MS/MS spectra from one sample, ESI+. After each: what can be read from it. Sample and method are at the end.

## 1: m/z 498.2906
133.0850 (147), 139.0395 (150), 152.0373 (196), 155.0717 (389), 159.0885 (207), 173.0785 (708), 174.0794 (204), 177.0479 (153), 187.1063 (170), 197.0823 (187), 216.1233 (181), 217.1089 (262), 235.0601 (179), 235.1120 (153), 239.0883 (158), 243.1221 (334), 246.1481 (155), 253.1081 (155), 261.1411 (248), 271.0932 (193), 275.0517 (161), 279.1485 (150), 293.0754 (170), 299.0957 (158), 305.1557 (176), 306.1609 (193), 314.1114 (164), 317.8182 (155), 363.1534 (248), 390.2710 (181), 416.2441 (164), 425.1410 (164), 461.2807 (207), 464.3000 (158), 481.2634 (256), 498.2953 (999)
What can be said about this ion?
Precursor loses NH3 to 481.2634. Low-mass fragments fit 139.0395 C7H7O3+. Eluted at 210 s.

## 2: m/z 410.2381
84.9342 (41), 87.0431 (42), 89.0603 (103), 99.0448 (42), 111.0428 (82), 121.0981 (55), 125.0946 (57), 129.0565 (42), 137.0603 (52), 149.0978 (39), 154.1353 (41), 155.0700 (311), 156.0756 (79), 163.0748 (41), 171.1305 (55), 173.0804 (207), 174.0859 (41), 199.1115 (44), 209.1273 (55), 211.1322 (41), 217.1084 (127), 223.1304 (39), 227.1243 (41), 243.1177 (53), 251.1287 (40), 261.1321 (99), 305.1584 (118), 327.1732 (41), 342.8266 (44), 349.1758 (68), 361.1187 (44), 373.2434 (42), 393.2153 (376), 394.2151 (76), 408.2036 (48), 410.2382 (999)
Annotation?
Low-mass fragments fit 155.0700 C8H11O3+, 137.0603 C8H9O2+, 89.0603 C4H9O2+. Often a marker: 89.0603 (polyethylene glycol unit); isomers are possible. Eluted at 212 s.

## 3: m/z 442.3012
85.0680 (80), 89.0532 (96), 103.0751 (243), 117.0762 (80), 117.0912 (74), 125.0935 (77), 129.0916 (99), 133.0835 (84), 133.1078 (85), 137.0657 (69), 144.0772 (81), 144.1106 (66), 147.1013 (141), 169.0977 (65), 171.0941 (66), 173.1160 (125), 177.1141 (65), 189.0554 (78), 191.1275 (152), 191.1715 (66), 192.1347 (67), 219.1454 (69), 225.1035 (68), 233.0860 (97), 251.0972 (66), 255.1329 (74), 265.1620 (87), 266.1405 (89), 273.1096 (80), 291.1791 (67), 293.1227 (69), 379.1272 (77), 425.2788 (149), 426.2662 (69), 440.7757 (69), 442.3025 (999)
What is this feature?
Low-mass fragments fit 147.1013 C7H15O3+, 129.0916 C7H13O2+, 117.0912 C6H13O2+, 103.0751 C5H11O2+. Eluted at 212 s.

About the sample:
Organism: Homo sapiens
Instrument: maXis
Study design: Skin swabs from a single volunteer were collected at psoriasis lesions and at nearby healthy skin to compare skin metabolites. The design is a pilot observational comparison of lesional versus healthy skin, with blanks and empty swabs.
This injection: clinical group: psoriasis; method: C18 reverse phase, ESI positive, maXis; extract: ethanol-water (1:1); material: skin swab
Project: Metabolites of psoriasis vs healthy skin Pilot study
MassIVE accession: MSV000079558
